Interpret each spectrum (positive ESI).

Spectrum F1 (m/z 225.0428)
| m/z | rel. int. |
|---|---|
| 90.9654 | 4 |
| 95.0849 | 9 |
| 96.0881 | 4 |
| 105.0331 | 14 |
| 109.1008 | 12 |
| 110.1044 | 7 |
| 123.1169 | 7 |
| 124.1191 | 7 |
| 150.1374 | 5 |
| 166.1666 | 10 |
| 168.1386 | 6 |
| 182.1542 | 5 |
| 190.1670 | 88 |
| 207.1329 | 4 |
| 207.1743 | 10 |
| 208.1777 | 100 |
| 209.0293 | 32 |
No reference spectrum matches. Formula: undetermined. Eluted at 1267 s.

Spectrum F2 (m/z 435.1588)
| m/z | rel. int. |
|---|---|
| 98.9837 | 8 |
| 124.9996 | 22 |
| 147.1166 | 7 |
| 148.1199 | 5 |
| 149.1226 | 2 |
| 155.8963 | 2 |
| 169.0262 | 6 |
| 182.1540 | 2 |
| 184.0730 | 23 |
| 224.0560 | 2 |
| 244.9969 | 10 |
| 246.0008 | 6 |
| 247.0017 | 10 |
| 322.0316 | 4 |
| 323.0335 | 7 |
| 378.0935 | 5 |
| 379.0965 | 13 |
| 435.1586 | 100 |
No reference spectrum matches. Formula: undetermined. Losses from the precursor: C4H8 to 379.0965. Fragments with one fitting formula: 147.1166 C11H15+. Eluted at 1255 s.

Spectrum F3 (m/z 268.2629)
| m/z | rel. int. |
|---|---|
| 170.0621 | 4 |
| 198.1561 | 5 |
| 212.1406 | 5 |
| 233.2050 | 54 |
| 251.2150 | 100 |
Tentative composition C17H34NO+. Some main peaks are unassigned, so the spectrum may be mixed. Eluted at 1309 s.

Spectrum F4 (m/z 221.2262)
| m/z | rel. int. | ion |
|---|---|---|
| 95.0851 | 30 | C7H11+ |
| 109.0421 | 2 |  |
| 109.1009 | 25 | C8H13+ |
| 118.9836 | 10 |  |
| 121.1007 | 7 | C9H13+ |
| 123.1167 | 19 | C9H15+ (loss of C7H14) |
| 126.9600 | 2 |  |
| 135.1165 | 3 | C10H15+ (loss of C6H14) |
| 137.1325 | 11 | C10H17+ (loss of C6H12) |
| 147.1174 | 3 |  |
| 151.1481 | 8 | C11H19+ (loss of C5H10) |
| 161.0301 | 7 |  |
| 165.0547 | 3 |  |
| 165.1633 | 5 | C12H21+ (loss of C4H8) |
| 187.9160 | 2 |  |
| 203.1458 | 2 |  |
| 203.1795 | 19 |  |
| 221.2263 | 100 | C16H29+ (precursor) |
Composition C16H29+; not identified further. A better scan would help confirm this. (p = 0.95). Eluted at 1299 s.

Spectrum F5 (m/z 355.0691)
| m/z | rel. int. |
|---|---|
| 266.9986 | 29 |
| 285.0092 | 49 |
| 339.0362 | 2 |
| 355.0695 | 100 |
Reads as siloxane background ion. (p = 0.95). Eluted at 1297 s.

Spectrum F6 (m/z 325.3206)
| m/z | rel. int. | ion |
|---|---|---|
| 109.1010 | 18 | C8H13+ |
| 132.0775 | 11 |  |
| 137.0070 | 14 |  |
| 165.9671 | 12 |  |
| 229.8862 | 19 |  |
| 272.7848 | 16 |  |
| 298.3096 | 100 | C19H40NO+ (loss of HCN) |
Tentative composition C20H41N2O+. (p = 0.77). Eluted at 1312 s.

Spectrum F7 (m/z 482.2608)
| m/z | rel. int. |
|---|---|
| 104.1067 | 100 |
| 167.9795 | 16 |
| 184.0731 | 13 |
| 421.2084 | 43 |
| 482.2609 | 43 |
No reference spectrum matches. Ranked ion formulas (unconfirmed): C25H37N3NaO5+ (score 0.09, explains 93%). Fragments with one fitting formula: 104.1067 C5H14NO+. Eluted at 1315 s.

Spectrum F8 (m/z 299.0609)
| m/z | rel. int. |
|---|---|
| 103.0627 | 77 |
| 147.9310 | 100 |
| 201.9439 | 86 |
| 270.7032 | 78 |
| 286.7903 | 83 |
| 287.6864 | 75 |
Tentative composition C12H16N2O3PS+. Eluted at 1266 s.

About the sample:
Organism: Homo sapiens
Mass spectrometer: LTQ Orbitrap Velos
Treatment: MERS-CoV delta35 mutant infection
Time: 3 hours
Method: lipidomics, positive mode
Material: Calu-3 2B4 cells
Data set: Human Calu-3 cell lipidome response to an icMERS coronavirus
